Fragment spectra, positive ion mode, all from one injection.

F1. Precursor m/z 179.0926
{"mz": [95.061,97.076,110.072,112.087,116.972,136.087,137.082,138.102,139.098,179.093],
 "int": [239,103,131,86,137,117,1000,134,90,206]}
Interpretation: Ion C8H11N4O+, likely [M+H]+ of C8H10N4O; structure open. (p = 0.84). Retention 370 s.
Assigned peaks: 179.093 = C8H11N4O+ (precursor); 137.082 = C6H9N4+ (loss of C2H2O); 136.087 = C7H10N3+ (loss of HNCO); 112.087 = C5H10N3+ (loss of C3HNO); 110.072 = C5H8N3+ (loss of C3H3NO); 97.076 = C5H9N2+ (loss of C3H2N2O); 95.061 = C5H7N2+ (loss of C3H4N2O)

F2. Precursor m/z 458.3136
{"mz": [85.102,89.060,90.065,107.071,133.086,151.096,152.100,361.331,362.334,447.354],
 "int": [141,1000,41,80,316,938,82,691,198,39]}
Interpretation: Likely 2-[2-(2-pentadecoxyethoxy)ethoxy]ethyl hydrogen sulfate, CCCCCCCCCCCCCCCOCCOCCOCCOS(=O)(=O)O or a close isomer (C21H44O7S, [M+NH4]+). (p = 0.71). Retention 371 s.
Assigned peaks: 361.331 = C21H45O4+ (loss of H3NO3S); 151.096 = C6H15O4+; 107.071 = C4H11O3+; 89.060 = C4H9O2+; 85.102 = C6H13+
Chance of each structure for C21H44O7S [M+NH4]+: 2-[2-(2-pentadecoxyethoxy)ethoxy]ethyl hydrogen sulfate, CCCCCCCCCCCCCCCOCCOCCOCCOS(=O)(=O)O (0.71); not listed (0.29)

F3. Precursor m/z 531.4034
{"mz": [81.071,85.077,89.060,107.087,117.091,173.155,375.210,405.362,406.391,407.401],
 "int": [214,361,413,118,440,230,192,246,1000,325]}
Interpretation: Small ions: 117.091 C6H13O2+, 89.060 C4H9O2+. Possible markers: 89.060 (polyethylene glycol unit). No confident formula. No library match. Retention 371 s.

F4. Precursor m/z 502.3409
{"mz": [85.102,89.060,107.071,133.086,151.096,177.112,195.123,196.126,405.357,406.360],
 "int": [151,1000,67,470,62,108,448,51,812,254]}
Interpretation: [M+NH4]+ of C23H48O8S; a weak lead is CCCCCCCCCCCCCCCOCCOCCOCCOCCOS(=O)(=O)O or something close to it. Likely class: Organic sulfuric acids and derivatives. (p = 0.65). Retention 373 s.
Assigned peaks: 405.357 = C23H49O5+ (loss of H3NO3S); 195.123 = C8H19O5+; 177.112 = C8H17O4+; 151.096 = C6H15O4+; 107.071 = C4H11O3+; 89.060 = C4H9O2+; 85.102 = C6H13+
Chance of each structure for C23H48O8S [M+NH4]+: CCCCCCCCCCCCCCCOCCOCCOCCOCCOS(=O)(=O)O (0.65); not listed (0.35)

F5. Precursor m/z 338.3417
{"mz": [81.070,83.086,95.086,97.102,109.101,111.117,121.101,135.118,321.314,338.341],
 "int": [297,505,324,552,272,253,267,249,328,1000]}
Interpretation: Ion C22H44NO+, likely [M+H]+ of C22H43NO; structure open. Likely class: Fatty Acyls. (p = 0.97). Retention 373 s.
Assigned peaks: 338.341 = C22H44NO+ (precursor); 321.314 = C22H41O+ (loss of NH3); 111.117 = C8H15+; 109.101 = C8H13+; 97.102 = C7H13+; 95.086 = C7H11+; 83.086 = C6H11+; 81.070 = C6H9+

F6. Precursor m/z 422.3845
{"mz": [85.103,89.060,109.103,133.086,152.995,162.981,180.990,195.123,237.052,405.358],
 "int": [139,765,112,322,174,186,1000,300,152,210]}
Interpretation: Best ion formula, uncertain: C23H52NO5+. Retention 374 s.

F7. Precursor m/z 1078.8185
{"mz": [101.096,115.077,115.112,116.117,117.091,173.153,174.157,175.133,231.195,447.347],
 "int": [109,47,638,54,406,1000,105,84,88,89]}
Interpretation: Small ions: 117.091 C6H13O2+, 115.112 C7H15O+, 101.096 C6H13O+. No confident formula. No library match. Retention 375 s.

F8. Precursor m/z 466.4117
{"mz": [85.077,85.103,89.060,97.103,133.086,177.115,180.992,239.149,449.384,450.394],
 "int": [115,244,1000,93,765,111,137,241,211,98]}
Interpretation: Losses from the precursor: NH3 to 449.384. Small ions: 89.060 C4H9O2+. Possible markers: 89.060 (polyethylene glycol unit). No confident formula. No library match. Retention 375 s.

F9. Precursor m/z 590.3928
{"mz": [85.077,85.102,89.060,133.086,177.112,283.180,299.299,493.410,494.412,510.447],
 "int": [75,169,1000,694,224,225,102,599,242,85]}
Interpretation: Best ion formula, uncertain: C27H60NO10S+. (p = 0.63). Retention 376 s.
Assigned peaks: 493.410 = C27H57O7+ (loss of H3NO3S); 177.112 = C8H17O4+; 89.060 = C4H9O2+; 85.102 = C6H13+
Chance of each structure for C27H56O10S [M+NH4]+: CCCCCCCCCCCCCCCOCCOCCOCCOCCOCCOCCOS(=O)(=O)O (0.49); not listed (0.51)

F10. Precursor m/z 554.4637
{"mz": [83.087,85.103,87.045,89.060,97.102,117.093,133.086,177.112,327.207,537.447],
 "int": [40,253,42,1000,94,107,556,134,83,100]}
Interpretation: Small ions: 89.060 C4H9O2+. Possible markers: 89.060 (polyethylene glycol unit). No confident formula. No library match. Retention 377 s.

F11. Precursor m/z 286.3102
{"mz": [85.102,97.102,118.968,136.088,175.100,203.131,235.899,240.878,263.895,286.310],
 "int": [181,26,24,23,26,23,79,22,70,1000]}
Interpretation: Best ion formula, uncertain: C18H40NO+. Retention 378 s.

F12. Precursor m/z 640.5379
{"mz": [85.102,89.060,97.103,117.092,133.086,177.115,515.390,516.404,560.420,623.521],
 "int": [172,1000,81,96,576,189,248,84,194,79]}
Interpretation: Ion C34H74NO9+, likely [M+NH4]+ of C34H70O9; structure open. Likely class: Organooxygen compounds. (p = 0.74). Retention 378 s.
Assigned peaks: 85.102 = C6H13+
Chance of each structure for C34H70O9 [M+NH4]+: CCCCCCCCCCCCCCCCCCOCCOCCOCCOCCOCCOCCOCCOCCO (0.29); CCCCCCCCCCCCCCCOCC(C)OCC(C)OCC(C)OCCOCCOCCOCCOCCO (0.07); CCCCCCCCCCCCCCCCOCC(C)OCC(C)OCCOCCOCCOCCOCCOCCO (0.04); not listed (0.60)

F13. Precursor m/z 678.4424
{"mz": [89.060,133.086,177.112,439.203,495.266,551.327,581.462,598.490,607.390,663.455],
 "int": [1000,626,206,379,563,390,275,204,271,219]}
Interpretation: Best ion formula, uncertain: C31H68NO12S+. Another ion of the same compound would help confirm this. Retention 379 s.

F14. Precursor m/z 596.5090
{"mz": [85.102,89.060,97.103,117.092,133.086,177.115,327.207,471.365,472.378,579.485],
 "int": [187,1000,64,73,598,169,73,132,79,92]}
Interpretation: [M+NH4]+ of C32H66O8; a weak lead is CCCCCCCCCCCCCCCCCCOCCOCCOCCOCCOCCOCCOCCO or something close to it. (p = 0.65). Retention 379 s.
Assigned peaks: 579.485 = C32H67O8+ (loss of NH3); 85.102 = C6H13+
Chance of each structure for C32H66O8 [M+NH4]+: CCCCCCCCCCCCCCCCCCOCCOCCOCCOCCOCCOCCOCCO (0.65); not listed (0.35)

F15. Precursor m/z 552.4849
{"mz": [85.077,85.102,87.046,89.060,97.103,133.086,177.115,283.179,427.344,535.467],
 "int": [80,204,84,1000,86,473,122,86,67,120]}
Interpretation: Ion C30H66NO7+, likely [M+NH4]+ of C30H62O7; structure open. Likely class: Organooxygen compounds. A better scan would help confirm this. (p = 0.91). Retention 380 s.
Assigned peaks: 85.102 = C6H13+
Chance of each structure for C30H62O7 [M+NH4]+: CCCCCCCCCCCCOCC(C)OCC(C)OCC(C)OCC(C)OCC(C)OCC(C)O (0.30); not listed (0.70)

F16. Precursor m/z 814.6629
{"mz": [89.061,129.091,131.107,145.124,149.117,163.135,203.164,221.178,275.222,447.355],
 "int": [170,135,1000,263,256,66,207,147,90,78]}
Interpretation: Small ions: 149.117 C7H17O3+, 131.107 C7H15O2+, 129.091 C7H13O2+. No confident formula. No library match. Retention 381 s.

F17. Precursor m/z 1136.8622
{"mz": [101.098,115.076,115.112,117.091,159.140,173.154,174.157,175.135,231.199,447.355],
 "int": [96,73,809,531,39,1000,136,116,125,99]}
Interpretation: Small ions: 117.091 C6H13O2+, 115.112 C7H15O+. No confident formula. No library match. Retention 381 s.

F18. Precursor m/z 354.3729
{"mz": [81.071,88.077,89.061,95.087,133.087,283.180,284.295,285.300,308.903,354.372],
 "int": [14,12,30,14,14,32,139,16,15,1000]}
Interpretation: Likely amylamine-C18:0, CCCCCCCCCCCCCCCCCC(=O)NCCCCC or a close isomer (C23H47NO, [M+H]+). Likely class: Fatty Acyls. (p = 0.78). Retention 382 s.
Assigned peaks: 354.372 = C23H48NO+ (precursor); 284.295 = C18H38NO+ (loss of C5H10); 81.071 = C6H9+
Chance of each structure for C23H47NO [M+H]+: N-(3-methylbutyl)octadecanamide, CCCCCCCCCCCCCCCCCC(=O)NCCC(C)C (0.07); amylamine-C18:0, CCCCCCCCCCCCCCCCCC(=O)NCCCCC (0.05); CCCCCCCCCCCCCCCCCC(=O)NCC(C)CC (in silico) (0.04); not listed (0.84)

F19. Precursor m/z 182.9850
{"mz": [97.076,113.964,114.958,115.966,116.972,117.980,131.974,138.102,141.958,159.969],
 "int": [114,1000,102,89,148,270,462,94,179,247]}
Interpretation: Reads as inorganic or metal-containing ion. (p = 0.80). Retention 383 s.

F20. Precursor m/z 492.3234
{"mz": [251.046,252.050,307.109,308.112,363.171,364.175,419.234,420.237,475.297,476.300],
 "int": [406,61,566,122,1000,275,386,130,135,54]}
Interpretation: Tentatively bis(2,4-ditert-butylphenyl) hydrogen phosphate, CC(C)(C)c1ccc(OP(=O)(O)Oc2ccc(C(C)(C)C)cc2C(C)(C)C)c(C(C)(C)C)c1 (C28H43O4P, [M+NH4]+). (p = 0.64). Retention 384 s.
Assigned peaks: 475.297 = C28H44O4P+ (loss of NH3); 419.234 = C24H36O4P+ (loss of C4H11N); 363.171 = C20H28O4P+ (loss of C8H19N); 307.109 = C16H20O4P+ (loss of C12H27N); 251.046 = C12H12O4P+
Chance of each structure for C28H43O4P [M+NH4]+: bis(2,4-ditert-butylphenyl) hydrogen phosphate, CC(C)(C)c1ccc(OP(=O)(O)Oc2ccc(C(C)(C)C)cc2C(C)(C)C)c(C(C)(C)C)c1 (0.64); bis(2,6-ditert-butylphenyl) hydrogen phosphate, CC(C)(C)c1cccc(C(C)(C)C)c1OP(=O)(O)Oc1c(C(C)(C)C)cccc1C(C)(C)C (0.04); bis(3,5-ditert-butylphenyl) hydrogen phosphate, CC(C)(C)c1cc(OP(=O)(O)Oc2cc(C(C)(C)C)cc(C(C)(C)C)c2)cc(C(C)(C)C)c1 (0.03); not listed (0.29)

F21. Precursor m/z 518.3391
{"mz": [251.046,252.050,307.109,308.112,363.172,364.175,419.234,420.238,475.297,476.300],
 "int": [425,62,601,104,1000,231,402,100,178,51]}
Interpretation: Best ion formula, uncertain: C30H49NO4P+. (p = 0.70). Retention 384 s.
Assigned peaks: 475.297 = C28H44O4P+ (loss of C2H5N); 419.234 = C24H36O4P+ (loss of C6H13N); 363.172 = C20H28O4P+ (loss of C10H21N); 307.109 = C16H20O4P+; 251.046 = C12H12O4P+

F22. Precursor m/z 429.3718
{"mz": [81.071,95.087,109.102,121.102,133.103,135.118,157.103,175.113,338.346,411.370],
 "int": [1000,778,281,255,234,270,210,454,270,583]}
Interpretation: Best ion formula, uncertain: C29H49O2+. Retention 385 s.

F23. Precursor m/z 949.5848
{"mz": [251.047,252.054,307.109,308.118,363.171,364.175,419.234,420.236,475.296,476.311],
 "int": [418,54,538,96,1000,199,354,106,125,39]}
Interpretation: Best ion formula, uncertain: C56H87O8P2+. (p = 0.68). Retention 386 s.
Assigned peaks: 307.109 = C16H20O4P+; 251.047 = C12H12O4P+
Chance of each structure for C28H43O4P [2M+H]+: bis(2,4-ditert-butylphenyl) hydrogen phosphate, CC(C)(C)c1ccc(OP(=O)(O)Oc2ccc(C(C)(C)C)cc2C(C)(C)C)c(C(C)(C)C)c1 (0.30); not listed (0.70)

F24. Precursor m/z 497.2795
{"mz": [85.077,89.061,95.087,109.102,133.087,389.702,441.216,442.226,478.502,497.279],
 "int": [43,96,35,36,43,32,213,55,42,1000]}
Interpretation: Ion formula C28H43NaO4P+; adduct and structure open. Another ion of the same compound would help confirm this. Retention 386 s.

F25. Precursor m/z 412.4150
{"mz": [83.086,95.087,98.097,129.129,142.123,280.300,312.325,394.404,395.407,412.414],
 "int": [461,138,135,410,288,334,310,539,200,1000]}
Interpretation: Ion C26H54NO2+, likely [M+H]+ of C26H53NO2; structure open. (p = 0.74). Retention 388 s.
Assigned peaks: 412.414 = C26H54NO2+ (precursor); 394.404 = C26H52NO+ (loss of H2O); 312.325 = C20H42NO+ (loss of C6H12O); 280.300 = C19H38N+ (loss of C7H16O2); 142.123 = C8H16NO+; 98.097 = C6H12N+; 83.086 = C6H11+

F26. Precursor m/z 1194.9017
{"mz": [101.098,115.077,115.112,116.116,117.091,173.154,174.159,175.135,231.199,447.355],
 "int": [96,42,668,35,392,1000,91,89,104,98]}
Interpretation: Small ions: 117.091 C6H13O2+, 115.112 C7H15O+. No confident formula. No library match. Retention 391 s.

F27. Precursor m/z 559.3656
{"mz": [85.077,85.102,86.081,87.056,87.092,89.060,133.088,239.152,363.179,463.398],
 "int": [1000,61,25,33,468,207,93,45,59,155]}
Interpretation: Best ion formula, uncertain: C32H52N2O4P+. Another ion of the same compound would help confirm this. (p = 0.69). Retention 391 s.
Assigned peaks: 239.152 = C9H24N2O3P+; 87.092 = C4H11N2+; 85.077 = C4H9N2+

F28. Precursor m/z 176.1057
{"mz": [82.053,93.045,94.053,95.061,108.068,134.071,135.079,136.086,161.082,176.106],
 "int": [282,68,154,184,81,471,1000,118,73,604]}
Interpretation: Best ion formula, uncertain: C11H14NO+. This spectrum alone may not be enough to confirm it. Retention 393 s.

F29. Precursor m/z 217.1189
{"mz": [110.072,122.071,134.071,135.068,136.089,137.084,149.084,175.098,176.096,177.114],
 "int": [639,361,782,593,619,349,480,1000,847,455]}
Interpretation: Small ions: 134.071 C7H8N3+. No confident formula. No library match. Retention 395 s.

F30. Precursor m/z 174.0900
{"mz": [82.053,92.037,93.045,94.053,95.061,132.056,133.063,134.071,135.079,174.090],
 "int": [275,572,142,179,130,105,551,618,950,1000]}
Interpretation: Small ions: 132.056 C7H6N3+. No confident formula. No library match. Retention 398 s.

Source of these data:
Organism listed for the study: Bike
Instrument: Q Exactive
Preparation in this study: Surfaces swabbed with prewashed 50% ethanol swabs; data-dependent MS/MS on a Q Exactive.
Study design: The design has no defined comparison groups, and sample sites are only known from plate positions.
Setting: bike and helmet surfaces
Extract: 50% ethanol swab
Material: swab of bike, helmet or lock surface
Study: Wide MS Course Human Habitat Group 1
MassIVE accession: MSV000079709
